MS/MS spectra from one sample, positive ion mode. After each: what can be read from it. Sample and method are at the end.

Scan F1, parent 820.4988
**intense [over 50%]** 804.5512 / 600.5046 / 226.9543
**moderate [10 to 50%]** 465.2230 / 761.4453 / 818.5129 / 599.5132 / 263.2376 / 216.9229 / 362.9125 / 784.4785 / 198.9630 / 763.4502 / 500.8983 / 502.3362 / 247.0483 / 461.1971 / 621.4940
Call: Neutral losses: 2 H2O to 784.4785. Formula: undetermined. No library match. Elutes at 128 s.

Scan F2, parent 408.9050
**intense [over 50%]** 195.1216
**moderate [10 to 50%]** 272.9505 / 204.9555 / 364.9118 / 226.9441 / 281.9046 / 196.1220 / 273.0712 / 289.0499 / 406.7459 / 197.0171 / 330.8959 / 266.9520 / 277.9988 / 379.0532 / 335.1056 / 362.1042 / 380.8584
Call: Neutral losses: CO2 to 364.9118. Formula: undetermined. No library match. Elutes at 449 s.

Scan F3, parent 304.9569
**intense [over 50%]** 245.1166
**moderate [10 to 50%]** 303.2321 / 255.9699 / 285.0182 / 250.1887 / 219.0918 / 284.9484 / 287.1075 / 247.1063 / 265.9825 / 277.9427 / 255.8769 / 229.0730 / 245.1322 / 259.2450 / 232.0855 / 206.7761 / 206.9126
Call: Neutral losses: HF to 284.9484, HCN to 277.9427. Formula: undetermined. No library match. Elutes at 452 s.

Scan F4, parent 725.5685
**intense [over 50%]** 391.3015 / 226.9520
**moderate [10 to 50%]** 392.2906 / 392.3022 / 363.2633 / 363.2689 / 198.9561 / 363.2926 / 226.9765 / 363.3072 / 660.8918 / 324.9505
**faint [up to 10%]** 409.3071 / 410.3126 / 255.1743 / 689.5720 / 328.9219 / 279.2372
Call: Candidate ion formulas, none certain: C39H83O7P2+ 0.12. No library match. Elutes at 329 s.

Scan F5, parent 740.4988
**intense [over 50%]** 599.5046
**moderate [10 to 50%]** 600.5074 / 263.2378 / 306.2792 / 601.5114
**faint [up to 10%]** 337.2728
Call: Candidate ion formulas, none certain: C40H70NO11+ 0.32. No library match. Elutes at 124 s.

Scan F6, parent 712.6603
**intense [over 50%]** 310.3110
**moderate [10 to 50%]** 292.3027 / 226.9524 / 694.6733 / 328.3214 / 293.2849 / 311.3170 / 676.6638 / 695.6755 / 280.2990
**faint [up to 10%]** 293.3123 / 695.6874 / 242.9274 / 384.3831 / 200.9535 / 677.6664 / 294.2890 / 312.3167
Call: Candidate ion formulas, none certain: C47H86NO3+ 0.13. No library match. Elutes at 348 s.

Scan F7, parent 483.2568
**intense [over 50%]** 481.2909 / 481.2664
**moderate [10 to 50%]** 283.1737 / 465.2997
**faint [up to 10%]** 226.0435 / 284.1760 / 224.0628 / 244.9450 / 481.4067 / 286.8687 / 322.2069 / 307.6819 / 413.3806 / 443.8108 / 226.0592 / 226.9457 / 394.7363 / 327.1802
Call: Best ion formula, uncertain: C23H41NaO7P+. This ion alone may not settle the call. Elutes at 58 s.

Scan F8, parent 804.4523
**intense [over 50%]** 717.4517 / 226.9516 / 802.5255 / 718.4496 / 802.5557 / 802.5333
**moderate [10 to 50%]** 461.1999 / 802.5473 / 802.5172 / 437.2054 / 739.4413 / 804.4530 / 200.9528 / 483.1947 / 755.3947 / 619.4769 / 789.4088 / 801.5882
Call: Neutral losses: C3H2O3 to 718.4496. Formula: undetermined. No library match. Elutes at 109 s.
